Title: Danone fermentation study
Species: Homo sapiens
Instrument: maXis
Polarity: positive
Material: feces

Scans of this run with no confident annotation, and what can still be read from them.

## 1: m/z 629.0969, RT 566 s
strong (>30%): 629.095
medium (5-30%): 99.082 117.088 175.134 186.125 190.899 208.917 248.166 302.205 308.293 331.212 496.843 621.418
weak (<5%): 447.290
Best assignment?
Likely inorganic or metal-containing ion. A better scan would help confirm this.

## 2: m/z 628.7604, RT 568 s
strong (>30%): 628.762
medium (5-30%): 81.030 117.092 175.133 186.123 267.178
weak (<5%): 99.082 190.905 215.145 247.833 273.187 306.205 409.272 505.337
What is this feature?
Likely inorganic or metal-containing ion. A better scan would help confirm this.

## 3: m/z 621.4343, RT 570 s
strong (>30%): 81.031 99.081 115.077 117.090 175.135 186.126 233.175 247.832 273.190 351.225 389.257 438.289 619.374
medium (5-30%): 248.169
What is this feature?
Fragments with one fitting formula: 99.081 C6H11O+.

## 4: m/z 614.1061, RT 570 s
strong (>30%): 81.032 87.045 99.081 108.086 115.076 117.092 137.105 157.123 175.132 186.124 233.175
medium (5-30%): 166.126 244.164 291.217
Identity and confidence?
Fragments with one fitting formula: 157.123 C9H17O2+, 117.092 C6H13O2+, 115.076 C6H11O2+, 99.081 C6H11O+.

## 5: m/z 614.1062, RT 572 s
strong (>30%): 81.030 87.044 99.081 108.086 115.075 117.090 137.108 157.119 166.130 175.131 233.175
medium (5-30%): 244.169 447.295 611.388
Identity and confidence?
Fragments with one fitting formula: 137.108 C8H13N2+, 99.081 C6H11O+, 87.044 C4H7O2+.

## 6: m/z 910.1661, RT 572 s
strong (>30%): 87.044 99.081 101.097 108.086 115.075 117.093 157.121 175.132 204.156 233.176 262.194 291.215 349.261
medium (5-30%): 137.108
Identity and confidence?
Fragments with one fitting formula: 137.108 C8H13N2+, 101.097 C6H13O+, 99.081 C6H11O+, 87.044 C4H7O2+.

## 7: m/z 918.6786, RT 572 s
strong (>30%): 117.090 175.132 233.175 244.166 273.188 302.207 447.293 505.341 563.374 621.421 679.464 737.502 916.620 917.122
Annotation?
Unknown.

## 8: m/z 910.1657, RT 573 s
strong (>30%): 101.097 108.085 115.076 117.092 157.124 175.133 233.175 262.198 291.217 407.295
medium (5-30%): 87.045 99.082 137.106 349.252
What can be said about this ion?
Fragments with one fitting formula: 117.092 C6H13O2+, 115.076 C6H11O2+, 87.045 C4H7O2+.

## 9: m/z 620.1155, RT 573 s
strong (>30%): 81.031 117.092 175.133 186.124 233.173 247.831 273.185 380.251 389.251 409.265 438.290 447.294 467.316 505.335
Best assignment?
Fragments with one fitting formula: 117.092 C6H13O2+.

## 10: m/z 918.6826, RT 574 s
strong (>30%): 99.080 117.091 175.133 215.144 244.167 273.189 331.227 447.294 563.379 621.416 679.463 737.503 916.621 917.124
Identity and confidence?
Fragments with one fitting formula: 117.091 C6H13O2+.

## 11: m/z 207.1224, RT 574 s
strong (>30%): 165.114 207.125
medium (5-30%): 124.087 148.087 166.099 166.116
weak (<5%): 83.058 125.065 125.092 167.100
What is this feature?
Fragments with one fitting formula: 148.087 C8H10N3+, 124.087 C6H10N3+.

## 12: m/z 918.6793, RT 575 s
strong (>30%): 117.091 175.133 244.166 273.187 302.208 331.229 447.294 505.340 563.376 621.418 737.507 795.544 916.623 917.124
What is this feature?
Not annotated.

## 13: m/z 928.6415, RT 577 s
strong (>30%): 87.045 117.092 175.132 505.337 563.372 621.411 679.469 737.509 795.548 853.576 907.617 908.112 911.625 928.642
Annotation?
Fragments with one fitting formula: 117.092 C6H13O2+, 87.045 C4H7O2+.

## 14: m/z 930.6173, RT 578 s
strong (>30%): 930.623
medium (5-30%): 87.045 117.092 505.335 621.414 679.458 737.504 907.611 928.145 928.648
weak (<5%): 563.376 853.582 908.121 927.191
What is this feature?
Fragments with one fitting formula: 117.092 C6H13O2+, 87.045 C4H7O2+.

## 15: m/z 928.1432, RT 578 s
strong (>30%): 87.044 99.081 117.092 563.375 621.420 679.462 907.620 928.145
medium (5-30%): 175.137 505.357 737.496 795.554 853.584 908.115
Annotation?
Fragments with one fitting formula: 117.092 C6H13O2+, 99.081 C6H11O+, 87.044 C4H7O2+.

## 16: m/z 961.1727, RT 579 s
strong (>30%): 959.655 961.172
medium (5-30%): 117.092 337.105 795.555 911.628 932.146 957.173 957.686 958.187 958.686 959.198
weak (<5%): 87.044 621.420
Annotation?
Fragments with one fitting formula: 117.092 C6H13O2+, 87.044 C4H7O2+.

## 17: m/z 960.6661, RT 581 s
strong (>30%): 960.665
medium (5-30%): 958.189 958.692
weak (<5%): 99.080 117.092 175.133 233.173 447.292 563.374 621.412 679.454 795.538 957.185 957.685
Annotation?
Fragments with one fitting formula: 117.092 C6H13O2+.

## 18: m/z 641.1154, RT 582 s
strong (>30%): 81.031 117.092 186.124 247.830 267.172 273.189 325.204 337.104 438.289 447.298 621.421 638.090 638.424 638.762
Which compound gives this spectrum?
Ion formula probably C30H25O16+. A better scan would help confirm this. Some main peaks are unassigned, so the spectrum may be mixed.

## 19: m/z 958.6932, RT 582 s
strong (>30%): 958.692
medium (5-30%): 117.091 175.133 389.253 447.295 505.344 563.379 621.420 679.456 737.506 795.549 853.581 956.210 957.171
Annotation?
Fragments with one fitting formula: 117.091 C6H13O2+.

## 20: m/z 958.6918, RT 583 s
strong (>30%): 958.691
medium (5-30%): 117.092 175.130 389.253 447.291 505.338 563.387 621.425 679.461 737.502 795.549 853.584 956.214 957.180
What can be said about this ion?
Fragments with one fitting formula: 117.092 C6H13O2+.

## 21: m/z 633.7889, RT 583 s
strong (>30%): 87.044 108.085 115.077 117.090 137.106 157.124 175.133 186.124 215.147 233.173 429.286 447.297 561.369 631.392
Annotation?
Fragments with one fitting formula: 87.044 C4H7O2+.

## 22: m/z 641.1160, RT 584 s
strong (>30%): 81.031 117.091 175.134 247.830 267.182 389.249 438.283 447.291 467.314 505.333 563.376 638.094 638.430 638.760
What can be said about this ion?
Ion formula probably C30H25O16+. A better scan would help confirm this. Some main peaks are unassigned, so the spectrum may be mixed.

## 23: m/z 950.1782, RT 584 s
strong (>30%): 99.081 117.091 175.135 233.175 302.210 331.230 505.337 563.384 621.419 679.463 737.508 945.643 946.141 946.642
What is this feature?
Unknown.

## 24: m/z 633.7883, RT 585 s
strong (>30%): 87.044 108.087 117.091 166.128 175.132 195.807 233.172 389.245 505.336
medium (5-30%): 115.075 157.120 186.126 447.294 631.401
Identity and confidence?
Fragments with one fitting formula: 87.044 C4H7O2+.

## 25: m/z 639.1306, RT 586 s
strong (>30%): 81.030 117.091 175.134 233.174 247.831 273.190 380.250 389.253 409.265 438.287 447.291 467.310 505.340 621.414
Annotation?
Fragments with one fitting formula: 117.091 C6H13O2+.

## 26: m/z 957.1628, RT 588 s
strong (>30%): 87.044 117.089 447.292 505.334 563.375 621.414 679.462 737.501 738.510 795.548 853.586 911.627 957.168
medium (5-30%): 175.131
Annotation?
Fragments with one fitting formula: 87.044 C4H7O2+.

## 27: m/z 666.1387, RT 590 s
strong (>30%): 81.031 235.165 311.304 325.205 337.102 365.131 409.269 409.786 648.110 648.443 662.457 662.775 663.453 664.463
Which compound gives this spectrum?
Likely inorganic or metal-containing ion. A better scan would help confirm this.

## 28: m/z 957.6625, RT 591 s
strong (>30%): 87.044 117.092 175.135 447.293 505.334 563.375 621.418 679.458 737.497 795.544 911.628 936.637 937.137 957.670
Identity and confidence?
Fragments with one fitting formula: 117.092 C6H13O2+, 87.044 C4H7O2+.

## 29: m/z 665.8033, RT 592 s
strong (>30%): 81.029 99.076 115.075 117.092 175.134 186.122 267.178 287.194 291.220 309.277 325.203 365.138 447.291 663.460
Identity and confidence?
Likely inorganic or metal-containing ion. A better scan would help confirm this.
